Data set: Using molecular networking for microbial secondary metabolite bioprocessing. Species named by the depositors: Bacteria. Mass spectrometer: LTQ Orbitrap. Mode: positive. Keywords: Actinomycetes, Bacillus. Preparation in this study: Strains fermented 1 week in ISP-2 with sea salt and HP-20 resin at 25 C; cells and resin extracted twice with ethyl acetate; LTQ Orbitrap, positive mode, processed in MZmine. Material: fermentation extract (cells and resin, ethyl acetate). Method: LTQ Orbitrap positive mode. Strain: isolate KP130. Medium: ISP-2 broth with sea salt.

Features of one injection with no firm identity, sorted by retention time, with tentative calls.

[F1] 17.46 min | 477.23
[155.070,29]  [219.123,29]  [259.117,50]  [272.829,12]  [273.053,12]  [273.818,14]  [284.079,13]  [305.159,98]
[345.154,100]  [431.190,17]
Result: Low-mass fragments fit 155.070 C8H11O3+.

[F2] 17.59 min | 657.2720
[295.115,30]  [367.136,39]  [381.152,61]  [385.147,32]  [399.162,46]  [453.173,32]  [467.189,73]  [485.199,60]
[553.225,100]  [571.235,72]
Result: Not annotated.

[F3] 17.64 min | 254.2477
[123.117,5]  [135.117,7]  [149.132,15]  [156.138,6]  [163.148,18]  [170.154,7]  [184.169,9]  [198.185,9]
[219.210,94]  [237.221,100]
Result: Low-mass fragments fit 170.154 C10H20NO+, 156.138 C9H18NO+, 123.117 C9H15+.

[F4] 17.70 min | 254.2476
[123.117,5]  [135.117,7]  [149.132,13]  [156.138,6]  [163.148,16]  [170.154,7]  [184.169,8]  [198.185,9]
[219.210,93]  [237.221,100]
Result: Low-mass fragments fit 170.154 C10H20NO+, 156.138 C9H18NO+, 123.117 C9H15+.

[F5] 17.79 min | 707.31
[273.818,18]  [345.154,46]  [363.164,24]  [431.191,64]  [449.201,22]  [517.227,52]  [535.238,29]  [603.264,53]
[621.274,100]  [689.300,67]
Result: Unassigned.

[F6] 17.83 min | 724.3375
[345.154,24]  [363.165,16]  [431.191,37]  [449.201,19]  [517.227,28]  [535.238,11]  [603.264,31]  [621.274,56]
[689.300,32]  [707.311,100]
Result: Not annotated.

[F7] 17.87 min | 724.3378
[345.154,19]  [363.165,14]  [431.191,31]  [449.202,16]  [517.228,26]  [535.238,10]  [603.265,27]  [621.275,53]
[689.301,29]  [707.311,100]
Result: No confident match or formula.

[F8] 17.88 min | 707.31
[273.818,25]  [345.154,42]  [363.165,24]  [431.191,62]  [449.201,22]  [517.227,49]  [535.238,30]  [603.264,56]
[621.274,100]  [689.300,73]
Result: Unassigned.

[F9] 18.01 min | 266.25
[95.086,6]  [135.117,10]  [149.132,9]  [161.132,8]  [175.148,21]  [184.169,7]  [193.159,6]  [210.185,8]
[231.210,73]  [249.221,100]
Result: Unknown.

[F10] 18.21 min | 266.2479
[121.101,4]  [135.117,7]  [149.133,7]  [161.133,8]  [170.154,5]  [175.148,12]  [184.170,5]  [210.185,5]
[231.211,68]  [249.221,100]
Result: Low-mass fragments fit 170.154 C10H20NO+, 149.133 C11H17+, 135.117 C10H15+.

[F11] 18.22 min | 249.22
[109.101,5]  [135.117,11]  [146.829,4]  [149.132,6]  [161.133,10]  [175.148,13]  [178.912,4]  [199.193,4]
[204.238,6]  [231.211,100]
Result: Low-mass fragments fit 161.133 C12H17+, 149.132 C11H17+, 135.117 C10H15+, 109.101 C8H13+.

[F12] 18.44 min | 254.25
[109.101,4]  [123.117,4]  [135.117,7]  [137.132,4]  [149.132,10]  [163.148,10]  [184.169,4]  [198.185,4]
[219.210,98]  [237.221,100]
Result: No annotation.

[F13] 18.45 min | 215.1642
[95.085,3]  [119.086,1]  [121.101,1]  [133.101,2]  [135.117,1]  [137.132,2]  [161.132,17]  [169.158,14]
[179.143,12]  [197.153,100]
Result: Low-mass fragments fit 169.158 C11H21O+.

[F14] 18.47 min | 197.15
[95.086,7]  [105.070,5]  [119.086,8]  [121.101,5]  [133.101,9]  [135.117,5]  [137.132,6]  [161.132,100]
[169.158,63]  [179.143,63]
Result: No annotation.

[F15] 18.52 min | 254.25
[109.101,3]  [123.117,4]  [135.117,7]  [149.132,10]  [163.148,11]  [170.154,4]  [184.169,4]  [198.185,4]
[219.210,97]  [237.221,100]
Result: No confident match or formula.
